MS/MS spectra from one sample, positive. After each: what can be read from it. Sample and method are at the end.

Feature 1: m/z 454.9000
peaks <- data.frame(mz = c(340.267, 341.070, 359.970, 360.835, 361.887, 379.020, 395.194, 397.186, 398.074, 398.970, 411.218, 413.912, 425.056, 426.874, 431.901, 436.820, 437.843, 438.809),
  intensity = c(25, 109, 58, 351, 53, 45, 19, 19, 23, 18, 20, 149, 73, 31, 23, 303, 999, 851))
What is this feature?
Reads as inorganic or metal-containing ion. A better scan would help confirm this. Confidence 0.78. It comes off at 315 s.

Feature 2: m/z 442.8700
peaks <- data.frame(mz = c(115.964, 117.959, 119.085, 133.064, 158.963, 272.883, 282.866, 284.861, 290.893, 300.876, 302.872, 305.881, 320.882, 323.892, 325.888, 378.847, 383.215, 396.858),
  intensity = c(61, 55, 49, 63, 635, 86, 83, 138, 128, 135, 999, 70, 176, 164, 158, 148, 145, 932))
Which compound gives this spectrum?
Reads as inorganic or metal-containing ion. Confidence 0.80. It comes off at 364 s.

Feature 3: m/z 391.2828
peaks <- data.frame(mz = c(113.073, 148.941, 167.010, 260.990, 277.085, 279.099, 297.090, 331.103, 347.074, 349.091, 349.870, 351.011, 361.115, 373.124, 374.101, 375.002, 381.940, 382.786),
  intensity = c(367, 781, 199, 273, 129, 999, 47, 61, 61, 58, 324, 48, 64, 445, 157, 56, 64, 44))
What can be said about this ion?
Ion formula probably C24H39O4+. A better scan would help confirm this. Some main peaks are unassigned, so the spectrum may be mixed. It comes off at 356 s.

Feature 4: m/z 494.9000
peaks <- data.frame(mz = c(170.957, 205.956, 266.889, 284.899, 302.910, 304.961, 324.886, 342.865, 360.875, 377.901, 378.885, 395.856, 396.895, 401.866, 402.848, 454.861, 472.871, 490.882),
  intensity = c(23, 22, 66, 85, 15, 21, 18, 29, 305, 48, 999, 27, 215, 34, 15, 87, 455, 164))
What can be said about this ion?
Reads as inorganic or metal-containing ion. Confidence 0.80. It comes off at 316 s.

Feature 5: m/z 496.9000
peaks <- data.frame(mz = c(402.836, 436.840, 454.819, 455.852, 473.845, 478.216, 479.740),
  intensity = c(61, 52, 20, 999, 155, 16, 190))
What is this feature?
Reads as inorganic or metal-containing ion. Confidence 0.65. It comes off at 317 s.

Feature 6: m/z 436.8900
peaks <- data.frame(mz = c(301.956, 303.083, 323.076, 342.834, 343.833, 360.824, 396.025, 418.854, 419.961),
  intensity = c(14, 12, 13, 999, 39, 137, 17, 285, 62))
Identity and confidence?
Reads as inorganic or metal-containing ion. Confidence 0.65. It comes off at 313 s.

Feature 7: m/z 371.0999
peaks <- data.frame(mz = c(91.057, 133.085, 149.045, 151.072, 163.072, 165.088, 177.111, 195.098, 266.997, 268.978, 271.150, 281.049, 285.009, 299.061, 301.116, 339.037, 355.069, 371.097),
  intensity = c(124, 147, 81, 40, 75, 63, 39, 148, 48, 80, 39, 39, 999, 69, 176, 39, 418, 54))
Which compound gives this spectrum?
Reads as siloxane background ion. A better scan would help confirm this. Confidence 0.93. It comes off at 338 s.

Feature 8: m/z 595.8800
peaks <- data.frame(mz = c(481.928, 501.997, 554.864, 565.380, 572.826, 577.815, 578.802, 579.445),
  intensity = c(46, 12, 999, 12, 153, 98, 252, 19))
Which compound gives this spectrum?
Reads as inorganic or metal-containing ion. Confidence 0.65. It comes off at 318 s.

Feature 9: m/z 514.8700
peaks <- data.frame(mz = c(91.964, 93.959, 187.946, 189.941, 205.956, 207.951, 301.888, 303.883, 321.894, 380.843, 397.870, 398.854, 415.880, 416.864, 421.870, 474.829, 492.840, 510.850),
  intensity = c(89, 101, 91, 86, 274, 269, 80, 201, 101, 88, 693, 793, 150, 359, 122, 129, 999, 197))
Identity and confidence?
Reads as inorganic or metal-containing ion. Confidence 0.80. It comes off at 332 s.

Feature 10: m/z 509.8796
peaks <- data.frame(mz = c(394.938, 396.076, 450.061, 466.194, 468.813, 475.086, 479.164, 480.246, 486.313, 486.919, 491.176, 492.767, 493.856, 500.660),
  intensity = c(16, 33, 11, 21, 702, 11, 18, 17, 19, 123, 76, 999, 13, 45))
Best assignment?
Reads as inorganic or metal-containing ion. A better scan would help confirm this. Confidence 0.78. It comes off at 349 s.

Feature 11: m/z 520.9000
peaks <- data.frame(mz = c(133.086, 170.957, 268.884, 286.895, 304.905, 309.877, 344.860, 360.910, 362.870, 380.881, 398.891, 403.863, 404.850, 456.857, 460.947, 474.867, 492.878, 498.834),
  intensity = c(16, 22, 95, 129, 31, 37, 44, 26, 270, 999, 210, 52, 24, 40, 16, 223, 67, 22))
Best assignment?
Reads as inorganic or metal-containing ion. Confidence 0.80. It comes off at 319 s.

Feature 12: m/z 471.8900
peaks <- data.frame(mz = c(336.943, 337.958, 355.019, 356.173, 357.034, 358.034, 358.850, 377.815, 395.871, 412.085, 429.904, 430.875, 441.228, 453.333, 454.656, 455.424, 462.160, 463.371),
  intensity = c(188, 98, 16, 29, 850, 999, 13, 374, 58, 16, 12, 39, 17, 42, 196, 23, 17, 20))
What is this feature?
Reads as inorganic or metal-containing ion. A better scan would help confirm this. Confidence 0.78. It comes off at 319 s.

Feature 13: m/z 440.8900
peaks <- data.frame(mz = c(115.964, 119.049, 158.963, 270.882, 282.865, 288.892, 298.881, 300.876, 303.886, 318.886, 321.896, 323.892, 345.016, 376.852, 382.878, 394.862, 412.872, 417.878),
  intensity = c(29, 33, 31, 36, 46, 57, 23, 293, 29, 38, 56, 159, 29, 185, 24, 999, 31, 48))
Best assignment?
Reads as inorganic or metal-containing ion. Confidence 0.80. It comes off at 362 s.

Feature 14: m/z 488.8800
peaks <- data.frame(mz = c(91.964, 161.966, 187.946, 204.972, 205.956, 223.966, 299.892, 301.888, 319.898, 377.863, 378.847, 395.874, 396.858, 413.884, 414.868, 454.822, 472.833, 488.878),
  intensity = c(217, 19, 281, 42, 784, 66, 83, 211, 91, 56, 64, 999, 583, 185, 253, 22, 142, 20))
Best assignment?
Reads as inorganic or metal-containing ion. Confidence 0.80. It comes off at 340 s.

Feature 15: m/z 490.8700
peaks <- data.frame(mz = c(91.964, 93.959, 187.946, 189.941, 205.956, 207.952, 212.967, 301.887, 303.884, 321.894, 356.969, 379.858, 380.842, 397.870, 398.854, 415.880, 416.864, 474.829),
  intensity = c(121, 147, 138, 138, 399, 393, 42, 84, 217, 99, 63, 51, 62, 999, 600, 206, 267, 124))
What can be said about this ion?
Reads as inorganic or metal-containing ion. Confidence 0.80. It comes off at 342 s.

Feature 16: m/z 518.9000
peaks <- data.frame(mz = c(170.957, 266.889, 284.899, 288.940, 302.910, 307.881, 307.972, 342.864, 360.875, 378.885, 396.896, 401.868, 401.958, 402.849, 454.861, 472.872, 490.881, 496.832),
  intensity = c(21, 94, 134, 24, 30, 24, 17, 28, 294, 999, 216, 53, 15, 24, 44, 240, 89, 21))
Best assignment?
Reads as inorganic or metal-containing ion. Confidence 0.80. It comes off at 314 s.

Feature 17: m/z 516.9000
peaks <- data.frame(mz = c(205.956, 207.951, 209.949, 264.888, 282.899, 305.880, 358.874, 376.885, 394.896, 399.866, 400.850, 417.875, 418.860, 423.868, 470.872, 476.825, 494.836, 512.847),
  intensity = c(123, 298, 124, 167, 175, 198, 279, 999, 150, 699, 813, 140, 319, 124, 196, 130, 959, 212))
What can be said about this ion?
Reads as inorganic or metal-containing ion. Confidence 0.80. It comes off at 366 s.

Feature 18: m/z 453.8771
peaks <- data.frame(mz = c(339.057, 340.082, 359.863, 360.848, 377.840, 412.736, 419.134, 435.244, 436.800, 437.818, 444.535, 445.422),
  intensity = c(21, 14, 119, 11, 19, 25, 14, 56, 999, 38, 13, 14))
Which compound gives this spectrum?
Reads as inorganic or metal-containing ion. A better scan would help confirm this. Confidence 0.78. It comes off at 344 s.

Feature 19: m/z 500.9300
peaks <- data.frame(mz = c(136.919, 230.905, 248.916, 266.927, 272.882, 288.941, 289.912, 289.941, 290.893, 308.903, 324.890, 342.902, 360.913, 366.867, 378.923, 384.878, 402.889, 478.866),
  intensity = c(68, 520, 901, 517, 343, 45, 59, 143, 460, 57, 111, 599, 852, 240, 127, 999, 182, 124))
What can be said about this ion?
Reads as inorganic or metal-containing ion. Confidence 0.80. It comes off at 313 s.

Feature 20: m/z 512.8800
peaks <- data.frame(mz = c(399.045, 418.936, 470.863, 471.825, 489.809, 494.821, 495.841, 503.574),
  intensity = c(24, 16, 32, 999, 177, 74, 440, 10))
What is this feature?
Reads as inorganic or metal-containing ion. Confidence 0.65. It comes off at 324 s.

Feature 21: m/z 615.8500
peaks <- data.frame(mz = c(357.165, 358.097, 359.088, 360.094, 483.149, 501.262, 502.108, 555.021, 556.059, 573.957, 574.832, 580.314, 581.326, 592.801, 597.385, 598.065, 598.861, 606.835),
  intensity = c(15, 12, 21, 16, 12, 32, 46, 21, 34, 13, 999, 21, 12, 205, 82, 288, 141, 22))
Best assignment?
Reads as inorganic or metal-containing ion. A better scan would help confirm this. Confidence 0.78. It comes off at 359 s.

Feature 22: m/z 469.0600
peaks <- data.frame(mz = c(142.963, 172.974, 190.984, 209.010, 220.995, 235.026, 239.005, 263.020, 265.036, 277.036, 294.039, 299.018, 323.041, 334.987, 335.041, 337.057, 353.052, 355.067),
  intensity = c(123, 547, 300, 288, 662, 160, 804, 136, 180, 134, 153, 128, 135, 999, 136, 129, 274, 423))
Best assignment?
Reads as metal adduct ion. Confidence 0.51. It comes off at 371 s.

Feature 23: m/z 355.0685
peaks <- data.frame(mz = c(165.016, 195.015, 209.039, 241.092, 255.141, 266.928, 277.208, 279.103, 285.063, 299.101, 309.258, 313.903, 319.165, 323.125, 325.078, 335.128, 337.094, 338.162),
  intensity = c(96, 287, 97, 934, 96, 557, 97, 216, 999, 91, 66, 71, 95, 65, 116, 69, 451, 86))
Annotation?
Reads as siloxane background ion. A better scan would help confirm this. Confidence 0.93. It comes off at 352 s.

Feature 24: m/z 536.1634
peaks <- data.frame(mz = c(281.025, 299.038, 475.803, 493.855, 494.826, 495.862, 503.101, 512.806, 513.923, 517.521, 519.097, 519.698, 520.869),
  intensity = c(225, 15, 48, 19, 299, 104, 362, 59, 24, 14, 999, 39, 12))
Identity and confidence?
Reads as siloxane background ion. A better scan would help confirm this. Confidence 0.93. It comes off at 335 s.

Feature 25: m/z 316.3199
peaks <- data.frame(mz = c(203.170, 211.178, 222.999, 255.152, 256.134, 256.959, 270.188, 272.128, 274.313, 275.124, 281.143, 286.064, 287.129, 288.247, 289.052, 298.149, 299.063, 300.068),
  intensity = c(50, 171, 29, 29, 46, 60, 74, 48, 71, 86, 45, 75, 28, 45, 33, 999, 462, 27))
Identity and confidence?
Ion formula probably C19H42NO2+. Some main peaks are unassigned, so the spectrum may be mixed. It comes off at 362 s.

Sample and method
Source: Homo sapiens
MS platform: LTQ Orbitrap Velos
Preparation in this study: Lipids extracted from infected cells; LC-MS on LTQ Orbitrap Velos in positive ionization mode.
Sample: dose: MOI 5; method: lipidomics, positive ionization, LTQ Orbitrap Velos; treatment: mock infection; strain: 2B4; material: cells; time: 24 h post-infection
Study: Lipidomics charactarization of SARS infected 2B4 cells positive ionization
